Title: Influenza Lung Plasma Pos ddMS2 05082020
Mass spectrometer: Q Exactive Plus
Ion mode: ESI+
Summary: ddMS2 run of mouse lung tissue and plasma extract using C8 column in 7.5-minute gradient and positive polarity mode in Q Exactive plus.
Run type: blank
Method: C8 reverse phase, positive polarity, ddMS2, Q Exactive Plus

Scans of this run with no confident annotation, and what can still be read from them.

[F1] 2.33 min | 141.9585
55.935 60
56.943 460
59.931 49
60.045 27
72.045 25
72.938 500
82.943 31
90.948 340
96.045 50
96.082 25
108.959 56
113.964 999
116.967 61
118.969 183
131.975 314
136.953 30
Likely inorganic or metal-containing ion. Confidence 0.80.

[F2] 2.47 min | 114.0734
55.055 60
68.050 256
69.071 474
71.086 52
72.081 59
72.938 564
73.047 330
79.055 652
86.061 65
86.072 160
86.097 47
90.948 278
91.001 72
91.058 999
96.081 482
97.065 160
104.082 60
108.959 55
Formula: undetermined. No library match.

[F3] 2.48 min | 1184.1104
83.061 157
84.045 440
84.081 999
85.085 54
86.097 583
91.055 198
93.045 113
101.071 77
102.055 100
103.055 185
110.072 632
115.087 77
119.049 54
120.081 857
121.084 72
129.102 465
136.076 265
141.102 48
By mass alone: 120.081 C8H10N+, 115.087 C5H11N2O+, 110.072 C5H8N3+, 103.055 C8H7+, 102.055 C4H8NO2+, 101.071 C4H9N2O+, 93.045 C5H5N2+, 91.055 C7H7+, 86.097 C5H12N+, 84.081 C5H10N+, 84.045 C4H6NO+, 83.061 C4H7N2+. Formula: undetermined. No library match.
